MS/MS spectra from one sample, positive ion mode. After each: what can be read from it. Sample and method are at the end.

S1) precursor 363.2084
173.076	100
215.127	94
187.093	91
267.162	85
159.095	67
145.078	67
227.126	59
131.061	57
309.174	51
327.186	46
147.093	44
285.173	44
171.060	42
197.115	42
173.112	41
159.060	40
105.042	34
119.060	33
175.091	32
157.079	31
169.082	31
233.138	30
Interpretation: Mass differences fit 2 H2O to 327.186. Small ions: 131.061 C8H7N2+. No formula scored well. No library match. tR 3.1 min.

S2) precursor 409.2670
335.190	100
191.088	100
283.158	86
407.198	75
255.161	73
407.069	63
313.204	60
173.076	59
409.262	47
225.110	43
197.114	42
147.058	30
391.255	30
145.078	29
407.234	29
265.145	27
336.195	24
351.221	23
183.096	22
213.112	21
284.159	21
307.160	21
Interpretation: Mass differences fit H2O to 391.255. No formula scored well. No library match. tR 3.4 min.

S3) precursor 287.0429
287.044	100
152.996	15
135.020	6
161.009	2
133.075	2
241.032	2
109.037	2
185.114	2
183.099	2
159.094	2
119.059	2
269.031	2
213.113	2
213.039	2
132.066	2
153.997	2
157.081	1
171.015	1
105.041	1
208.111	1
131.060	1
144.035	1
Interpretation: Mass differences fit H2O to 269.031. Small ions: 132.066 C5H10NO3+, 131.060 C8H7N2+. No formula scored well. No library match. tR 3.5 min.

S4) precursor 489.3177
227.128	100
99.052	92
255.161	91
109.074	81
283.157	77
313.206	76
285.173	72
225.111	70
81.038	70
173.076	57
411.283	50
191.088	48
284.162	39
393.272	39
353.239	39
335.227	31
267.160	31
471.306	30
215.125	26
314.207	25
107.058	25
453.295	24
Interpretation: Mass differences fit H2O to 471.306, 2 H2O to 453.295. No formula scored well. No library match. tR 3.5 min.

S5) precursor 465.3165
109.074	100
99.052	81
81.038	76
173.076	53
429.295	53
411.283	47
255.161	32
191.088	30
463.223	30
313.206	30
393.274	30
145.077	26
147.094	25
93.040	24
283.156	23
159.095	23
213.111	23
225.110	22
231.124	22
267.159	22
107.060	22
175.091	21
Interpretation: Mass differences fit 2 H2O to 429.295, 3 H2O to 411.283. Small ions: 107.060 C6H7N2+. No formula scored well. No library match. tR 3.3 min.

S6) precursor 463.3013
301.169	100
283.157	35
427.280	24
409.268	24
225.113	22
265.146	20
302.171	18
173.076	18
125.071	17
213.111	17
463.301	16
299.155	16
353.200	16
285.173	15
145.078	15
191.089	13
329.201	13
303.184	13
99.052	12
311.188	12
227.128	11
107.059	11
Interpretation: Mass differences fit 3 H2O to 409.268. Small ions: 125.071 C6H9N2O+. No formula scored well. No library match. tR 3.0 min.

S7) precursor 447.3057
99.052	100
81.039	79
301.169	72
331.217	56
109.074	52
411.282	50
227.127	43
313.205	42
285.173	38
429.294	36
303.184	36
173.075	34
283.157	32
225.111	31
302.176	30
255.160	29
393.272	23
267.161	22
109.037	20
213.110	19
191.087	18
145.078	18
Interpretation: Mass differences fit H2O to 429.294, 3 H2O to 393.272. No formula scored well. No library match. tR 3.2 min.

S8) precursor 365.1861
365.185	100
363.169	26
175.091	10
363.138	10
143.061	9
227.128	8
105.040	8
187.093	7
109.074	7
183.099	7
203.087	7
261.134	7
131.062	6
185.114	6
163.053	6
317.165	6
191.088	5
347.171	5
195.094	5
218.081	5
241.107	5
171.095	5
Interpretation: Ion formula probably C22H25N2O3+. This scan alone may not settle the call. tR 3.3 min.

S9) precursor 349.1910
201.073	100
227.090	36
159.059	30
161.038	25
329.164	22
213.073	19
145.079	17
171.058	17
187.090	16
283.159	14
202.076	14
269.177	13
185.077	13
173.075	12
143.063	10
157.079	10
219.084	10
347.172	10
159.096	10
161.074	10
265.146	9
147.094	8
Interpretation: Tentative formulas, best first: C14H29N4O4S+ 0.22. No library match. tR 3.6 min.

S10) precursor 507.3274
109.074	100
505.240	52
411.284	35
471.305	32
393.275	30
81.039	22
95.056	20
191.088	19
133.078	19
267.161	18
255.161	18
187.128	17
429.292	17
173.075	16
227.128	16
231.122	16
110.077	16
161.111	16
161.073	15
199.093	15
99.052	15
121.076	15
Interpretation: Mass differences fit 2 H2O to 471.305. Small ions: 121.076 C7H9N2+. No formula scored well. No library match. tR 3.5 min.

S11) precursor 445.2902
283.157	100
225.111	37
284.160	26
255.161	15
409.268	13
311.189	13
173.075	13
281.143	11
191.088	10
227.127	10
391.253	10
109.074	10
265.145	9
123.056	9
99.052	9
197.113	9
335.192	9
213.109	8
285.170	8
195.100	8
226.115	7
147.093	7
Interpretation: Mass differences fit 2 H2O to 409.268. No formula scored well. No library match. tR 3.4 min.

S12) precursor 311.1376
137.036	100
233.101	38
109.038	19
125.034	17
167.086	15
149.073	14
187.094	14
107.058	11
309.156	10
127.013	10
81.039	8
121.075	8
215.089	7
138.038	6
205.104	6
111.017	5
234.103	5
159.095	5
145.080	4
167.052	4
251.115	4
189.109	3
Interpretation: Small ions: 167.086 C13H11+, 125.034 C5H5N2O2+. No formula scored well. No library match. tR 3.1 min.

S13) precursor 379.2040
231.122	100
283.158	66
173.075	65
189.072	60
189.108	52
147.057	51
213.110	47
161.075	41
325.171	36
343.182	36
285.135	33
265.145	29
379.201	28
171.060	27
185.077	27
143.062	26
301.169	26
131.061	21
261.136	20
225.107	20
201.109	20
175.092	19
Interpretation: Mass differences fit 2 H2O to 343.182, 3 H2O to 325.171. No formula scored well. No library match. tR 3.1 min.

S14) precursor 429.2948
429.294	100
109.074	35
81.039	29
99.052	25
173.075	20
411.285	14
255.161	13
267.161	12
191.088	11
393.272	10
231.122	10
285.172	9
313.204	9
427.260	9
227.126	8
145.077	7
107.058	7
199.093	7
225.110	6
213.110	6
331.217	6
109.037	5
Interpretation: Mass differences fit 2 H2O to 393.272. No formula scored well. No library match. tR 3.3 min.

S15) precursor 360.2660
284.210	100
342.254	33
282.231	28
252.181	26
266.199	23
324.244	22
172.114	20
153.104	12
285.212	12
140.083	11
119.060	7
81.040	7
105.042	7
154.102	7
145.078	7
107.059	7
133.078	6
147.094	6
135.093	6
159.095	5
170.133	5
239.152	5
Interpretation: Mass differences fit H2O to 342.254, 2 H2O to 324.244. No formula scored well. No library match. tR 3.2 min.

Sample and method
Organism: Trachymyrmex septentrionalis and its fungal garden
Instrument: impact HD
Extract: dichloromethane:methanol 2:1
Material: fungus garden
Latitude and longitude as deposited: 34.70 N, 78.62 W
Chamber: bottom
Study: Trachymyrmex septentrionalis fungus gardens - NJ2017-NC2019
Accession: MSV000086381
